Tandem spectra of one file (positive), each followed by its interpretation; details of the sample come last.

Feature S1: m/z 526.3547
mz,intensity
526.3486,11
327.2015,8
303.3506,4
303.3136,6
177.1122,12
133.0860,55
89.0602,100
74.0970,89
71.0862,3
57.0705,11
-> Fragments with one fitting formula: 133.0860 C6H13O3+, 89.0602 C4H9O2+, 74.0970 C4H12N+. No formula scored well. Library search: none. It comes off at 10.8 min.

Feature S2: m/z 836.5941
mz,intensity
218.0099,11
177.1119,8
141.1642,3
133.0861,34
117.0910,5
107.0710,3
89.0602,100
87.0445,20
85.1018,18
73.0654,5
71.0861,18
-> C40H86NO16+; most likely C40H82O16 as [M+NH4]+. No structure assigned. Class: Organooxygen compounds. It comes off at 9.8 min.
Annotated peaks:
m/z 71.0861 C5H11+
m/z 73.0654 C4H9O+
m/z 85.1018 C6H13+
m/z 87.0445 C4H7O2+
m/z 89.0602 C4H9O2+
m/z 117.0910 C6H13O2+
m/z 133.0861 C6H13O3+
m/z 177.1119 C8H17O4+
Possible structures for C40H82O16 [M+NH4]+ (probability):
CCCCCCCCCCOCCOCCOCCOCCOCCOCCOCCOCCOCCOCCOCCOCCOCCOCCOCCO, p=0.48
other, p=0.52

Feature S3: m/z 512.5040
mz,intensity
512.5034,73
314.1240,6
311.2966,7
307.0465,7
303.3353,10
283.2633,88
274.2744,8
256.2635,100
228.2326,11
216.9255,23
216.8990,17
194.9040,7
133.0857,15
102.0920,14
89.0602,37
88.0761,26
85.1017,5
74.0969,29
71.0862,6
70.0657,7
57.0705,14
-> The ion is C32H66NO3+. Class: Fatty Acyls. This scan alone may not settle the call. It comes off at 11.9 min.
Annotated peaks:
m/z 57.0705 C4H9+
m/z 71.0862 C5H11+
m/z 85.1017 C6H13+
m/z 228.2326 C14H30NO+
m/z 256.2635 C16H34NO+
m/z 274.2744 C16H36NO2+
m/z 283.2633 C18H35O2+
m/z 512.5034 precursor

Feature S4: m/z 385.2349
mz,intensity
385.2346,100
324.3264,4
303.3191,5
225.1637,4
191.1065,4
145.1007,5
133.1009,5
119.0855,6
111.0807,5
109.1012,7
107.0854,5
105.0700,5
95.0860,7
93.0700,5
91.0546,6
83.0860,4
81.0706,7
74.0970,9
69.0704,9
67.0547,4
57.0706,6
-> Tentative composition C22H34NaO4+. It comes off at 10.4 min.
Annotated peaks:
m/z 57.0706 C4H9+
m/z 67.0547 C5H7+
m/z 69.0704 C5H9+
m/z 81.0706 C6H9+
m/z 83.0860 C6H11+
m/z 91.0546 C7H7+
m/z 93.0700 C7H9+
m/z 95.0860 C7H11+
m/z 105.0700 C8H9+
m/z 107.0854 C8H11+
m/z 109.1012 C8H13+
m/z 111.0807 C7H11O+
m/z 119.0855 C9H11+
m/z 133.1009 C10H13+
m/z 145.1007 C11H13+
m/z 191.1065 C12H15O2+
m/z 225.1637 C17H21+
m/z 385.2346 precursor

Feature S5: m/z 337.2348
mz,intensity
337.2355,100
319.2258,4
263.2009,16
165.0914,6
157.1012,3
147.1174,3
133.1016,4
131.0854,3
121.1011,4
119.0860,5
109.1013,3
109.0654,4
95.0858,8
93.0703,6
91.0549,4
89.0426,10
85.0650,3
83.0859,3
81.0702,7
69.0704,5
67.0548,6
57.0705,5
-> Tentative composition C18H34NaO4+. Another ion of the same compound would help confirm this. It comes off at 10.4 min.
Annotated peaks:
m/z 57.0705 C4H9+
m/z 67.0548 C5H7+
m/z 69.0704 C5H9+
m/z 81.0702 C6H9+
m/z 83.0859 C6H11+
m/z 85.0650 C5H9O+
m/z 91.0549 C7H7+
m/z 93.0703 C7H9+
m/z 95.0858 C7H11+
m/z 109.0654 C7H9O+
m/z 109.1013 C8H13+
m/z 119.0860 C9H11+
m/z 121.1011 C9H13+
m/z 131.0854 C10H11+
m/z 133.1016 C10H13+
m/z 147.1174 C11H15+
m/z 157.1012 C12H13+
m/z 165.0914 C10H13O2+
m/z 263.2009 C17H27O2+ (loss of CH7NaO2)
m/z 319.2258 C18H32NaO3+ (loss of H2O)
m/z 337.2355 precursor

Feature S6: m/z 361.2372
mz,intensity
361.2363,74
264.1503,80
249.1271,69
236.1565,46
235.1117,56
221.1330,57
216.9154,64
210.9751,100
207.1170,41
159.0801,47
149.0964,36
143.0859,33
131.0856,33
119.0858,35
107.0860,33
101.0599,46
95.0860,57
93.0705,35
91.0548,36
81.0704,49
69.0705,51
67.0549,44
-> The ion is C22H33O4+. It comes off at 10.4 min.
Annotated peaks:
m/z 67.0549 C5H7+
m/z 69.0705 C5H9+
m/z 81.0704 C6H9+
m/z 91.0548 C7H7+
m/z 93.0705 C7H9+
m/z 95.0860 C7H11+
m/z 101.0599 C5H9O2+
m/z 107.0860 C8H11+
m/z 119.0858 C9H11+
m/z 131.0856 C10H11+
m/z 143.0859 C11H11+
m/z 149.0964 C10H13O+
m/z 159.0801 C11H11O+
m/z 361.2363 precursor

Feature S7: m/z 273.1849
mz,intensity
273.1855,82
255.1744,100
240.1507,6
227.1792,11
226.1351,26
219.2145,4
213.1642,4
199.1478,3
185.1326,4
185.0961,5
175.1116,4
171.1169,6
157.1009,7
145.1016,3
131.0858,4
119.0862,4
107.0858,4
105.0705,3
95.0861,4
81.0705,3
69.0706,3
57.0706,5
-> [M+H]+ of C18H24O2; best candidate, uncertain: Galaxolidone, CC1COC(=O)c2cc3c(cc21)C(C)(C)C(C)C3(C)C. It comes off at 10.3 min.
Annotated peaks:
m/z 57.0706 C4H9+
m/z 131.0858 C10H11+
m/z 157.1009 C12H13+
m/z 171.1169 C13H15+
m/z 175.1116 C12H15O+ (loss of C6H10O)
m/z 185.0961 C13H13O+ (loss of C5H12O)
m/z 213.1642 C16H21+ (loss of C2H4O2)
m/z 226.1351 C16H18O+•
m/z 227.1792 C17H23+ (loss of CH2O2)
m/z 255.1744 C18H23O+ (loss of H2O)
m/z 273.1855 precursor
Possible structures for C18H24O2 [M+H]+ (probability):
Galaxolidone, CC1COC(=O)c2cc3c(cc21)C(C)(C)C(C)C3(C)C, p=0.50
CC1OC(=O)c2cc3c(cc21)C(C)(C)C(C)CC3(C)C, p=0.03
other, p=0.47

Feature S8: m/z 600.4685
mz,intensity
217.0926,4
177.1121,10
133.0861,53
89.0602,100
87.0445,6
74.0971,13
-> Likely Polidocanol, CCCCCCCCCCCCOCCOCCOCCOCCOCCOCCOCCOCCOCCO or a close isomer (C30H62O10, [M+NH4]+). Class: Organooxygen compounds. It comes off at 10.4 min.
Annotated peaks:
m/z 87.0445 C4H7O2+
m/z 89.0602 C4H9O2+
m/z 133.0861 C6H13O3+
m/z 177.1121 C8H17O4+
Possible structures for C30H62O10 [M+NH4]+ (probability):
Polidocanol, CCCCCCCCCCCCOCCOCCOCCOCCOCCOCCOCCOCCOCCO, p=0.88
other, p=0.12

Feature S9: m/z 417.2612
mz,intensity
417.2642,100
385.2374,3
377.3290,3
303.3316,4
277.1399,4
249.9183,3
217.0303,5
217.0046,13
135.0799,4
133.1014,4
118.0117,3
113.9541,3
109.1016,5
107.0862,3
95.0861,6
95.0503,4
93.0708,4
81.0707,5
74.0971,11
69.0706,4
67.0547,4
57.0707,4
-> Tentative composition C18H42O8P+. Another ion of the same compound would help confirm this. It comes off at 10.2 min.

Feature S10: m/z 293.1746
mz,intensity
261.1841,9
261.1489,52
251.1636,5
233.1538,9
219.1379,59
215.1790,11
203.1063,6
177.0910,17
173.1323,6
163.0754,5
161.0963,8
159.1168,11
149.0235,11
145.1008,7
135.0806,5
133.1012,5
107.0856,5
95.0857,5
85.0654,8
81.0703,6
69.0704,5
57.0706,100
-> C17H25O4+; most likely C17H24O4 as [M+H]+. No structure assigned. It comes off at 10.2 min.
Annotated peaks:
m/z 57.0706 C4H9+
m/z 69.0704 C5H9+
m/z 81.0703 C6H9+
m/z 85.0654 C5H9O+
m/z 95.0857 C7H11+
m/z 107.0856 C8H11+
m/z 133.1012 C10H13+
m/z 135.0806 C9H11O+
m/z 145.1008 C11H13+
m/z 149.0235 C8H5O3+
m/z 159.1168 C12H15+
m/z 161.0963 C11H13O+
m/z 163.0754 C10H11O2+
m/z 173.1323 C13H17+
m/z 177.0910 C11H13O2+
m/z 203.1063 C13H15O2+ (loss of C4H10O2)
m/z 215.1790 C16H23+ (loss of CH2O4)
m/z 219.1379 C14H19O2+ (loss of C3H6O2)
m/z 233.1538 C15H21O2+ (loss of C2H4O2)
m/z 261.1489 C16H21O3+ (loss of CH4O)

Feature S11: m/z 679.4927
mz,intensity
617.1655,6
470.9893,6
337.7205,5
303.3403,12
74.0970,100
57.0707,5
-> Fragments with one fitting formula: 74.0970 C4H12N+. Tentative formulas, best first: C35H71N2O8S+ 0.12. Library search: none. It comes off at 12.4 min.

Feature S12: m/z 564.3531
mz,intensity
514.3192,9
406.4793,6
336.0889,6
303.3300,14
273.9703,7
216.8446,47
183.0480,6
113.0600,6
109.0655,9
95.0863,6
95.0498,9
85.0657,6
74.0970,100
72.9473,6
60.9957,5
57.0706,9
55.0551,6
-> Tentative composition C31H50NO8+. It comes off at 9.8 min.
Annotated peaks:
m/z 55.0551 C4H7+
m/z 57.0706 C4H9+
m/z 74.0970 C4H12N+
m/z 85.0657 C5H9O+
m/z 95.0498 C6H7O+
m/z 95.0863 C7H11+
m/z 109.0655 C7H9O+
m/z 113.0600 C6H9O2+

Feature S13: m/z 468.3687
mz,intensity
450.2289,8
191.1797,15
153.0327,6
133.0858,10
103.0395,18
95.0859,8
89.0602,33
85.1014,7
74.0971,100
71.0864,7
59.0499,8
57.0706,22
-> Tentative formulas, best first: C27H50NO5+ 0.87. Assuming C27H50NO5+: peaks explained: 191.1797 C14H23+, 103.0395 C4H7O3+, 95.0859 C7H11+, 85.1014 C6H13+, 74.0971 C4H12N+, 71.0864 C5H11+, 59.0499 C3H7O+, 57.0706 C4H9+. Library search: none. It comes off at 10.2 min.

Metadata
Source given for the study: environmental samples
Instrument: Q Exactive HF
Preparation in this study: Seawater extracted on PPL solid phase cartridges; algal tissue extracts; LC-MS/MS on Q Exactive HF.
Material: seawater dissolved organic matter
Setting: kelp forest site 1
Extract: PPL solid phase extraction
Water position: Benthos
Dataset: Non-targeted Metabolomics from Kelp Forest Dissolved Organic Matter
